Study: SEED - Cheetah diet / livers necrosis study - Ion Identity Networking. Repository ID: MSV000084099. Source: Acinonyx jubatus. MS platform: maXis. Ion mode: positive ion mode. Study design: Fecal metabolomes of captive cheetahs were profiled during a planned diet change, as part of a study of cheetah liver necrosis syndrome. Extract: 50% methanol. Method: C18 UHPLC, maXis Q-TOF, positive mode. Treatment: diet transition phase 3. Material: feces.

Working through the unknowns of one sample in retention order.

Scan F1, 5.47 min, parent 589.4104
440.362 -> I=19;
439.357 -> I=51 = C30H47O2+;
423.356 -> I=14;
422.350 -> I=34;
421.346 -> I=100 = C30H45O+;
285.222 -> I=10 = C20H29O+;
267.210 -> I=11 = C20H27+;
245.189 -> I=16 = C17H25O+;
221.190 -> I=10 = C15H25O+;
219.174 -> I=16 = C15H23O+;
215.181 -> I=12;
203.180 -> I=13 = C15H23+;
201.164 -> I=29 = C15H21+;
199.149 -> I=13 = C15H19+;
189.164 -> I=18 = C14H21+;
187.149 -> I=11 = C14H19+;
163.149 -> I=10 = C12H19+;
161.132 -> I=13 = C12H17+;
149.132 -> I=16 = C11H17+;
135.118 -> I=14;
109.101 -> I=11 = C8H13+;
95.084 -> I=15
C35H57O7+; most likely C35H56O7 as [M+H]+. No structure assigned.

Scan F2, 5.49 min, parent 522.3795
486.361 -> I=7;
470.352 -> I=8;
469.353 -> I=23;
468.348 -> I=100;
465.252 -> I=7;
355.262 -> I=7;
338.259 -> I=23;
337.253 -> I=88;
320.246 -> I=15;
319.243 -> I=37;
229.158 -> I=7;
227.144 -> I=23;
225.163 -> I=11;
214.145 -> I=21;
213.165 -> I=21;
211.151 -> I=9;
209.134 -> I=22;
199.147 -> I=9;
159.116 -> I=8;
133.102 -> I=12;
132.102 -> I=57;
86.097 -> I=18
Ion formula C30H52NO6+; adduct and structure open. A better scan would help confirm this.

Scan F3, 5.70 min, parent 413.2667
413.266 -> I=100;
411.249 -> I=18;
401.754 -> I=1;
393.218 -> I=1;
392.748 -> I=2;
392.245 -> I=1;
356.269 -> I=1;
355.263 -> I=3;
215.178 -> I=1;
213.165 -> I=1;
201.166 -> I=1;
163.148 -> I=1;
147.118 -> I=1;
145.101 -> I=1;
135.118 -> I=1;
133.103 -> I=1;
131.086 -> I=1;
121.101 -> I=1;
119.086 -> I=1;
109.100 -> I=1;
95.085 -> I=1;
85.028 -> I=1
Ion formula C24H38NaO4+; adduct and structure open.

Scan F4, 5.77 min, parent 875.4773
875.478 -> I=100 = C45H72NaO15+ (precursor);
873.963 -> I=1;
873.466 -> I=1;
872.974 -> I=3;
872.463 -> I=2;
635.783 -> I=1;
457.361 -> I=1;
447.234 -> I=1 = C23H36NaO7+;
446.728 -> I=1;
446.221 -> I=3;
440.374 -> I=1;
437.193 -> I=2 = C24H30NaO6+;
421.350 -> I=1 = C23H49O6+;
414.271 -> I=1;
413.265 -> I=2 = C24H38NaO4+;
248.086 -> I=1;
247.082 -> I=3 = C10H15O7+;
215.177 -> I=1;
187.059 -> I=2 = C8H11O5+;
169.049 -> I=3 = C8H9O4+;
127.038 -> I=2 = C6H7O3+;
109.027 -> I=1 = C6H5O2+
Ion formula probably C45H72NaO15+. A better scan would help confirm this.

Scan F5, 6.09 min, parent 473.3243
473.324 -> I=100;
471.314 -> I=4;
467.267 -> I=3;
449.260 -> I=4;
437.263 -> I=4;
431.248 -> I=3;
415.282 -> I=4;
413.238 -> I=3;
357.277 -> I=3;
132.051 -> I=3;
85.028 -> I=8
Ion formula probably C27H46NaO5+.

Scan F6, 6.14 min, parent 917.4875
917.488 -> I=100 = C47H74NaO16+ (precursor);
617.329 -> I=1 = C32H50NaO10+;
601.367 -> I=2;
543.358 -> I=1;
461.128 -> I=1;
443.112 -> I=1 = C26H19O7+;
290.099 -> I=1 = C12H18O8+•;
289.091 -> I=3 = C12H17O8+;
271.082 -> I=1 = C12H15O7+;
229.072 -> I=2;
170.052 -> I=2;
169.050 -> I=4;
109.029 -> I=2 = C6H5O2+
Ion formula probably C47H74NaO16+. A better scan would help confirm this.

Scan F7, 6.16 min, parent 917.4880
917.485 -> I=100 = C47H74NaO16+ (precursor);
914.987 -> I=1;
601.359 -> I=3 = C31H53O11+;
443.120 -> I=1;
289.092 -> I=3 = C12H17O8+;
229.066 -> I=2;
169.050 -> I=3 = C8H9O4+
Ion formula probably C47H74NaO16+. A better scan would help confirm this.

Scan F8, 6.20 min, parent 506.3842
471.366 -> I=35;
470.363 -> I=100 = C30H48NO3+ (loss of 2 H2O);
340.272 -> I=18;
339.269 -> I=72;
322.262 -> I=14;
321.259 -> I=45;
239.180 -> I=9;
229.197 -> I=11;
229.160 -> I=16;
215.180 -> I=18 = C16H23+;
214.144 -> I=16 = C11H20NO3+;
213.165 -> I=10;
211.148 -> I=12 = C16H19+;
201.164 -> I=13 = C15H21+;
161.132 -> I=10 = C12H17+;
159.116 -> I=11 = C12H15+;
149.133 -> I=8 = C11H17+;
147.117 -> I=9 = C11H15+;
135.116 -> I=12;
133.103 -> I=13;
132.102 -> I=77 = C6H14NO2+;
86.097 -> I=22 = C5H12N+
[M+H]+ of C30H51NO5; probably leucinodeoxycholic acid, CC(C)CC(NC(=O)CCC(C)C1CCC2C3CCC4CC(O)CCC4(C)C3CC(O)C12C)C(=O)O or a near isomer.
Structure candidates for C30H51NO5 [M+H]+, most likely first: 75% leucinodeoxycholic acid, CC(C)CC(NC(=O)CCC(C)C1CCC2C3CCC4CC(O)CCC4(C)C3CC(O)C12C)C(=O)O | 3% Ile-DCA, CCC(C)C(NC(=O)CCC(C)C1CCC2C3CCC4CC(O)CCC4(C)C3CC(O)C12C)C(=O)O | 22% something else
